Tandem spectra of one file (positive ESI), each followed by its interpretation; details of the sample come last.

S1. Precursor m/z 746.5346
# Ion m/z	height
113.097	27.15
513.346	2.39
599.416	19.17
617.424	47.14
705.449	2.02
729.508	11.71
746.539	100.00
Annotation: Candidate ion formulas, none certain: C40H76NO11+ (score 0.19, explains 79%); C47H72NO6+ (score 0.16, explains 82%). Losses from the precursor: NH3 to 729.508. By mass alone: 113.097 C7H13O+. Elutes at 192 s.

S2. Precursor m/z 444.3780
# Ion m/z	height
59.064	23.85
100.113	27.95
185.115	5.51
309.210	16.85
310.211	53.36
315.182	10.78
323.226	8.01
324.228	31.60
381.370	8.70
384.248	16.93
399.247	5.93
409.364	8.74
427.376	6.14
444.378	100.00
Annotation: By mass alone: 100.113 C6H14N+. Elutes at 194 s.

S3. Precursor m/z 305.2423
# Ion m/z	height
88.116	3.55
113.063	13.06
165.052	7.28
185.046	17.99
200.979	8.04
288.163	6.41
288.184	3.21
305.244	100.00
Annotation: Tentative composition C18H34NaO2+. Another ion of the same compound would help confirm this. Elutes at 196 s.

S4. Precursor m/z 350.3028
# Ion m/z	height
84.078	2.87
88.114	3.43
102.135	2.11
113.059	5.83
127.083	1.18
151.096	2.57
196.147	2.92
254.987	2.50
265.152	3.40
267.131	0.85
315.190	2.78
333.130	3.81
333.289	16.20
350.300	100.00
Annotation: Ion formula C20H41NNaO2+; adduct and structure open. Another ion of the same compound would help confirm this. Elutes at 197 s.

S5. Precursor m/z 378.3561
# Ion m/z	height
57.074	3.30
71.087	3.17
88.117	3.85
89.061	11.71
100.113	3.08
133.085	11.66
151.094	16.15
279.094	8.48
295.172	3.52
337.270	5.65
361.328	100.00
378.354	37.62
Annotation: Tentative composition C21H48NO4+. This scan alone may not settle the call. Elutes at 197 s.

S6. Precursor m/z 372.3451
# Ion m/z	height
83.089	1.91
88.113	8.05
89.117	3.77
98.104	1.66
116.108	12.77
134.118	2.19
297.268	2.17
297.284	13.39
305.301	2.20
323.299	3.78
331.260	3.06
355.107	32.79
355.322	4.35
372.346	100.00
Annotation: Tentative composition C22H46NO3+. The call may need more than this one scan. Elutes at 202 s.

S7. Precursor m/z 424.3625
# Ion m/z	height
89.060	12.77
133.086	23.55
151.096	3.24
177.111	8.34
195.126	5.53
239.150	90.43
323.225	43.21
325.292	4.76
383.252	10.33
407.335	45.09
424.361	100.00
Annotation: Likely Laureth-5, CCCCCCCCCCCCOCCOCCOCCOCCOCCO or a close isomer (C22H46O6, [M+NH4]+). Elutes at 202 s.
Structure candidates for C22H46O6 [M+NH4]+, most likely first: Laureth-5, CCCCCCCCCCCCOCCOCCOCCOCCOCCO: 72% | CCCCCCCCC(C)CCOCCOCCOCCOCCOCCO: 3% | CCCCCCCCCCC(C)OCCOCCOCCOCCOCCO: 3% | not listed: 22%
Peak formulas, by exact mass: 424.361 C22H50NO6+ (precursor) | 407.335 C22H47O6+ (NH3 lost) | 239.150 C10H23O6+

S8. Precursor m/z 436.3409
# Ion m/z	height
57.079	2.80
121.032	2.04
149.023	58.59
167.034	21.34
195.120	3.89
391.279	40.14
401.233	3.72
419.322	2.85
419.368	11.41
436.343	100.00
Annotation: Likely formula C26H42O4 ([M+NH4]+, ion C26H46NO4+). This scan alone may not settle the call. Elutes at 202 s.
Peak formulas, by exact mass: 436.343 C26H46NO4+ (precursor) | 167.034 C8H7O4+ | 149.023 C8H5O3+

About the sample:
Organism or sample type: Homo sapiens
Material: postmortem serum
Method: positive mode
Clinical group: control (non-SIDS death)
Dataset: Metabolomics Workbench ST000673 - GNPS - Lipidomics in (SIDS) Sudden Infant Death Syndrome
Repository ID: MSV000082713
